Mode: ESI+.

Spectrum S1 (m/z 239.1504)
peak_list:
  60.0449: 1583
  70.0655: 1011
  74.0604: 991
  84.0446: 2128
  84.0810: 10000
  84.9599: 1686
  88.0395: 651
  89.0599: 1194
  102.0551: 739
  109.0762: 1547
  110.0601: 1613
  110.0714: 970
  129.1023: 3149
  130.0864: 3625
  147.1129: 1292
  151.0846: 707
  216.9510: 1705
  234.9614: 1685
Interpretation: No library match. Tentative formulas, best first: C11H19N4O2+, score 0.27. By mass alone: 147.1129 C6H15N2O2+, 109.0762 C6H9N2+, 102.0551 C4H8NO2+, 89.0599 C4H9O2+, 88.0395 C3H6NO2+, 84.0810 C5H10N+, 84.0446 C4H6NO+, 74.0604 C3H8NO+, 70.0655 C4H8N+, 60.0449 C2H6NO+. Often a marker: 84.0810 (lysine or pipecolate immonium), 84.0446 (glutamate or glutamine fragment); isomers are possible. Retention time: 0.2 min.

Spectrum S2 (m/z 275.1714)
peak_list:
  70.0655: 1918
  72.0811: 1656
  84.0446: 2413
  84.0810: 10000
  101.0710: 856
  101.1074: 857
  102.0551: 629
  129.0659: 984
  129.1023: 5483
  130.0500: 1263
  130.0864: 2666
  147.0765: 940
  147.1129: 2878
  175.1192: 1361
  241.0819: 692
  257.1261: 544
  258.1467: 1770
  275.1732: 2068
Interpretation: Tentatively Lys-Gln, NCCCCC(N)C(=O)NC(CCC(N)=O)C(=O)O or a related isomer (C11H22N4O4, [M+H]+). Retention time: 0.2 min.
Candidates for C11H22N4O4 [M+H]+, with the chance of each: Lys-Gln, NCCCCC(N)C(=O)NC(CCC(N)=O)C(=O)O, p=54%; none of these, p=46%
Assigned peaks: 70.0655: C4H8N+; 72.0811: C4H10N+; 84.0446: C4H6NO+; 84.0810: C5H10N+; 101.0710: C4H9N2O+; 101.1074: C5H13N2+; 102.0551: C4H8NO2+; 129.0659: C5H9N2O2+; 130.0500: C5H8NO3+; 130.0864: C6H12NO2+; 147.0765: C5H11N2O3+; 147.1129: C6H15N2O2+; 175.1192: C6H15N4O2+; 275.1732: C11H23N4O4+ precursor

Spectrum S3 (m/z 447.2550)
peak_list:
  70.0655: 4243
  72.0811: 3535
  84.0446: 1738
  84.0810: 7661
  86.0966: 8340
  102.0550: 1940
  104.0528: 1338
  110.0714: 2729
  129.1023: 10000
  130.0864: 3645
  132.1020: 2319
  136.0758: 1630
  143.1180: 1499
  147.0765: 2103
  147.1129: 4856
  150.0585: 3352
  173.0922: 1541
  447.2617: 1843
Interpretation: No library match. No formula scored well. By mass alone: 173.0922 C7H13N2O3+, 147.1129 C6H15N2O2+, 147.0765 C5H11N2O3+, 110.0714 C5H8N3+, 102.0550 C4H8NO2+, 86.0966 C5H12N+, 84.0810 C5H10N+, 84.0446 C4H6NO+, 72.0811 C4H10N+, 70.0655 C4H8N+. Often a marker: 110.0714 (histidine immonium), 86.0966 (leucine or isoleucine immonium), 84.0810 (lysine or pipecolate immonium); isomers are possible. Retention time: 0.4 min.

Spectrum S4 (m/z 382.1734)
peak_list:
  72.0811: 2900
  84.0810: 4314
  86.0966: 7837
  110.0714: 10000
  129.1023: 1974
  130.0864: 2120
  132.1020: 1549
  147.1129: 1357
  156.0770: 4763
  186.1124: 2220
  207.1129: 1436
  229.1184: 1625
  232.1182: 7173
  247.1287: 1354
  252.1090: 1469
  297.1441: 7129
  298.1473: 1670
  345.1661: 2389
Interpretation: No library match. Tentative formulas, best first: C16H24N5O6+, score 0.12. By mass alone: 147.1129 C6H15N2O2+, 110.0714 C5H8N3+, 86.0966 C5H12N+, 84.0810 C5H10N+, 72.0811 C4H10N+. Often a marker: 110.0714 (histidine immonium), 86.0966 (leucine or isoleucine immonium), 84.0810 (lysine or pipecolate immonium); isomers are possible. Retention time: 0.4 min.

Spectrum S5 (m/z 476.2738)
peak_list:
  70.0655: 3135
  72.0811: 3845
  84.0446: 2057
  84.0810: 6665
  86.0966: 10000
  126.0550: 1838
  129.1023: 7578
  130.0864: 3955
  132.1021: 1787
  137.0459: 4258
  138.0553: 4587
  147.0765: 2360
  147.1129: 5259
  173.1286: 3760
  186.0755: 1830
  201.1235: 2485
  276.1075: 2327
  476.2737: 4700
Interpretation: Ion C20H38N5O8+, likely [M+H]+ of C20H37N5O8; structure open. Likely class: Polypeptides. Retention time: 0.4 min.
Candidates for C20H37N5O8 [M+H]+, with the chance of each: CC(C)CC(NC(=O)C(N)CO)C(=O)NC(CCC(=O)O)C(=O)NC(CCCCN)C(=O)O (in silico), p=6%; CCC(C)C(NC(=O)C(N)CO)C(=O)NC(CCC(=O)O)C(=O)NC(CCCCN)C(=O)O (in silico), p=4%; CC(C)CC(N)C(=O)NC(CO)C(=O)NC(CCC(=O)O)C(=O)NC(CCCCN)C(=O)O (in silico), p=3%; none of these, p=87%
Assigned peaks: 70.0655: C4H8N+; 72.0811: C4H10N+; 84.0446: C4H6NO+; 84.0810: C5H10N+; 86.0966: C5H12N+; 126.0550: C6H8NO2+; 130.0864: C6H12NO2+; 132.1021: C6H14NO2+; 137.0459: C5H5N4O+; 138.0553: C7H8NO2+; 147.0765: C5H11N2O3+; 147.1129: C6H15N2O2+; 173.1286: C8H17N2O2+; 186.0755: C8H12NO4+; 201.1235: C9H17N2O3+; 276.1075: C11H18NO7+; 476.2737: C20H38N5O8+ precursor

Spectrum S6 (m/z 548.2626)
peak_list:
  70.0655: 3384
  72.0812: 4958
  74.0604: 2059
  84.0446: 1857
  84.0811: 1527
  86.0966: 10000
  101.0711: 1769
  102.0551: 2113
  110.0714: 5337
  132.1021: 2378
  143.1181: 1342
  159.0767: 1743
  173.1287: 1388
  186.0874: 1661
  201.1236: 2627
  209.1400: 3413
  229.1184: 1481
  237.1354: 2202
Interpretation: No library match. No formula scored well. By mass alone: 159.0767 C6H11N2O3+, 143.1181 C7H15N2O+, 102.0551 C4H8NO2+, 101.0711 C4H9N2O+, 86.0966 C5H12N+, 84.0811 C5H10N+, 84.0446 C4H6NO+, 74.0604 C3H8NO+, 72.0812 C4H10N+, 70.0655 C4H8N+. Often a marker: 86.0966 (leucine or isoleucine immonium), 84.0811 (lysine or pipecolate immonium), 84.0446 (glutamate or glutamine fragment); isomers are possible. Retention time: 0.7 min.

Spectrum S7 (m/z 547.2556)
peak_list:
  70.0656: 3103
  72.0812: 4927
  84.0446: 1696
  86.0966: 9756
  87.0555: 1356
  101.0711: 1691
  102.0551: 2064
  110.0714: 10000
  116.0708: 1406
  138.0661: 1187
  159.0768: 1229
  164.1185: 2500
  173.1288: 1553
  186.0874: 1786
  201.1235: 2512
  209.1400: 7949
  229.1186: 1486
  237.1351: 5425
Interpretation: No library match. No formula scored well. By mass alone: 159.0768 C6H11N2O3+, 138.0661 C6H8N3O+, 116.0708 C5H10NO2+, 102.0551 C4H8NO2+, 101.0711 C4H9N2O+, 87.0555 C3H7N2O+, 86.0966 C5H12N+, 84.0446 C4H6NO+, 72.0812 C4H10N+, 70.0656 C4H8N+. Often a marker: 86.0966 (leucine or isoleucine immonium), 84.0446 (glutamate or glutamine fragment), 70.0656 (proline immonium); isomers are possible. Retention time: 0.7 min.

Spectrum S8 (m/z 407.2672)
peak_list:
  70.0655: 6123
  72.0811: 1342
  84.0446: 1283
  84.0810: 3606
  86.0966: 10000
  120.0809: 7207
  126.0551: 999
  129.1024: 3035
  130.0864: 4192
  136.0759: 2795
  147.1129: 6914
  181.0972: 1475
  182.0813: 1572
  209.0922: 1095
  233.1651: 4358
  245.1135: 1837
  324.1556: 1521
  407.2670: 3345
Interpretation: Tentatively FIK, CCC(C)C(NC(=O)C(N)Cc1ccccc1)C(=O)NC(CCCCN)C(=O)O or a related isomer (C21H34N4O4, [M+H]+). Retention time: 0.7 min.
Candidates for C21H34N4O4 [M+H]+, with the chance of each: phenylalanylleucyllysine, CC(C)CC(NC(=O)C(N)Cc1ccccc1)C(=O)NC(CCCCN)C(=O)O, p=19%; FIK, CCC(C)C(NC(=O)C(N)Cc1ccccc1)C(=O)NC(CCCCN)C(=O)O, p=13%; leucylphenylalanyllysine, CC(C)CC(N)C(=O)NC(Cc1ccccc1)C(=O)NC(CCCCN)C(=O)O, p=3%; none of these, p=65%
Assigned peaks: 70.0655: C4H8N+; 72.0811: C4H10N+; 84.0446: C4H6NO+; 84.0810: C5H10N+; 86.0966: C5H12N+; 126.0551: C6H8NO2+; 130.0864: C6H12NO2+; 136.0759: C8H10NO+; 147.1129: C6H15N2O2+; 181.0972: C9H13N2O2+; 182.0813: C9H12NO3+; 209.0922: C10H13N2O3+; 233.1651: C14H21N2O+; 407.2670: C21H35N4O4+ precursor

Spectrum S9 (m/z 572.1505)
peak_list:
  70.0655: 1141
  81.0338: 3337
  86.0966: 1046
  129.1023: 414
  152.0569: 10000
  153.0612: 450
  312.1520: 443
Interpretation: Tentatively Cc1cn(C2CC(O)C(COP(=O)(O)OC3CC(n4cnc5c(=O)[nH]c(N)nc54)OC3CO)O2)c(=O)[nH]c1=O or a related isomer (C20H26N7O11P, [M+H]+). Likely class: Pyrimidine nucleotides. Retention time: 0.7 min.
Candidates for C20H26N7O11P [M+H]+, with the chance of each: Cc1cn(C2CC(O)C(COP(=O)(O)OC3CC(n4cnc5c(=O)[nH]c(N)nc54)OC3CO)O2)c(=O)[nH]c1=O, p=14%; Cc1cn(C2CC(OP(=O)(O)OCC3OC(n4cnc5c(=O)[nH]c(N)nc54)CC3O)C(CO)O2)c(=O)[nH]c1=O, p=13%; none of these, p=73%
Assigned peaks: 70.0655: C4H8N+; 81.0338: C5H5O+; 86.0966: C5H12N+; 152.0569: C5H6N5O+

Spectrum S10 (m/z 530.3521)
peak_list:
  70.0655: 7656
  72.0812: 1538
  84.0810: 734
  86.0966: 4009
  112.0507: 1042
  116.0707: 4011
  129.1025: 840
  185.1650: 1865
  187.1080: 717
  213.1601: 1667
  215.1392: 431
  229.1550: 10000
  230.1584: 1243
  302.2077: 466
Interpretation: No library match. No formula scored well. By mass alone: 116.0707 C5H10NO2+, 112.0507 C4H6N3O+, 86.0966 C5H12N+, 84.0810 C5H10N+, 72.0812 C4H10N+, 70.0655 C4H8N+. Often a marker: 86.0966 (leucine or isoleucine immonium), 70.0655 (proline immonium); isomers are possible. Retention time: 0.8 min.

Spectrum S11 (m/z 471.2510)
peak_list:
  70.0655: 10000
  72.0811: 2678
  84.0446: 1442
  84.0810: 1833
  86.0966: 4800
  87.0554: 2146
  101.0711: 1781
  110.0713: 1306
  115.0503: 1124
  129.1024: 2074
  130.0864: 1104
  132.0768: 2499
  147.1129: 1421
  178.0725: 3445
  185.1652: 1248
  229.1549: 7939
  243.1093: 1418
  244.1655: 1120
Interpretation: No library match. No formula scored well. By mass alone: 147.1129 C6H15N2O2+, 115.0503 C4H7N2O2+, 110.0713 C5H8N3+, 101.0711 C4H9N2O+, 87.0554 C3H7N2O+, 86.0966 C5H12N+, 84.0810 C5H10N+, 84.0446 C4H6NO+, 72.0811 C4H10N+, 70.0655 C4H8N+. Often a marker: 86.0966 (leucine or isoleucine immonium), 84.0810 (lysine or pipecolate immonium), 70.0655 (proline immonium); isomers are possible. Retention time: 1.2 min.

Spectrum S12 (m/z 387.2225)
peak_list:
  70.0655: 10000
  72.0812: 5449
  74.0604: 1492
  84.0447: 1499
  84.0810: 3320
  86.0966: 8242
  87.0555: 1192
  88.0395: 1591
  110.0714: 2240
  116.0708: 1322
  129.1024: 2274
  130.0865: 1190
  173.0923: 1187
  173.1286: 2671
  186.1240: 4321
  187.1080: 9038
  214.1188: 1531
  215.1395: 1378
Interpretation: Ion C17H31N4O6+, likely [M+H]+ of C17H30N4O6; structure open. Retention time: 1.3 min.
Assigned peaks: 70.0655: C4H8N+; 72.0812: C4H10N+; 74.0604: C3H8NO+; 84.0447: C4H6NO+; 84.0810: C5H10N+; 86.0966: C5H12N+; 87.0555: C3H7N2O+; 88.0395: C3H6NO2+; 110.0714: C5H8N3+; 116.0708: C5H10NO2+; 130.0865: C6H12NO2+; 173.0923: C7H13N2O3+; 173.1286: C8H17N2O2+; 186.1240: C8H16N3O2+; 187.1080: C8H15N2O3+; 214.1188: C9H16N3O3+; 215.1395: C10H19N2O3+

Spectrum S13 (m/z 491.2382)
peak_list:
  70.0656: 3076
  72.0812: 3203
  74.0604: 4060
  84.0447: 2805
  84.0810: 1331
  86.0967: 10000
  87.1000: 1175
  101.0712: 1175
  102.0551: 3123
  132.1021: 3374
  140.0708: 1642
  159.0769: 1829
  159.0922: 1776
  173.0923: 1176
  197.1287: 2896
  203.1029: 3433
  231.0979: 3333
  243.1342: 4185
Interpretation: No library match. Tentative formulas, best first: C25H35N2O8+, score 0.17. By mass alone: 173.0923 C7H13N2O3+, 159.0922 C10H11N2+, 132.1021 C6H14NO2+, 102.0551 C4H8NO2+, 101.0712 C4H9N2O+, 86.0967 C5H12N+, 84.0810 C5H10N+, 84.0447 C4H6NO+, 74.0604 C3H8NO+, 72.0812 C4H10N+, 70.0656 C4H8N+. Often a marker: 159.0922 (tryptophan immonium), 86.0967 (leucine or isoleucine immonium), 84.0447 (glutamate or glutamine fragment); isomers are possible. Retention time: 1.5 min.

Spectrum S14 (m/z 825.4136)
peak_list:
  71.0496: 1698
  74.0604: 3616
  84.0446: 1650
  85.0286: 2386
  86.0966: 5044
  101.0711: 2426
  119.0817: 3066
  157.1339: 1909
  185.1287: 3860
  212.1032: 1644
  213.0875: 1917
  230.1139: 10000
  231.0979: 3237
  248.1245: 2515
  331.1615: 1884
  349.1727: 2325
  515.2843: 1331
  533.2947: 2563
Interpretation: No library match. No formula scored well. By mass alone: 157.1339 C8H17N2O+, 119.0817 C4H11N2O2+, 101.0711 C4H9N2O+, 86.0966 C5H12N+, 85.0286 C4H5O2+, 84.0446 C4H6NO+, 74.0604 C3H8NO+, 71.0496 C4H7O+. Often a marker: 86.0966 (leucine or isoleucine immonium), 84.0446 (glutamate or glutamine fragment); isomers are possible. Retention time: 1.5 min.

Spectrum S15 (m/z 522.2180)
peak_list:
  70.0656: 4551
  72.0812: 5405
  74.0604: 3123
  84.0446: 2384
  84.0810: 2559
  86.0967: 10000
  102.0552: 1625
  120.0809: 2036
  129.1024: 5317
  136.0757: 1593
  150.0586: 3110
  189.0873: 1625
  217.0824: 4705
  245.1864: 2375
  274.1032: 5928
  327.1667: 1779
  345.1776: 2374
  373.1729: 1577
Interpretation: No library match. No formula scored well. By mass alone: 102.0552 C4H8NO2+, 86.0967 C5H12N+, 84.0810 C5H10N+, 84.0446 C4H6NO+, 74.0604 C3H8NO+, 72.0812 C4H10N+, 70.0656 C4H8N+. Often a marker: 86.0967 (leucine or isoleucine immonium), 84.0810 (lysine or pipecolate immonium), 84.0446 (glutamate or glutamine fragment); isomers are possible. Retention time: 1.5 min.

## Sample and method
Organism or sample type: Mus musculus
MS platform: Q Exactive
Sample: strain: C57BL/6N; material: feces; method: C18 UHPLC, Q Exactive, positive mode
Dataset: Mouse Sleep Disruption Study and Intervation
Keywords: Sleep Disruption
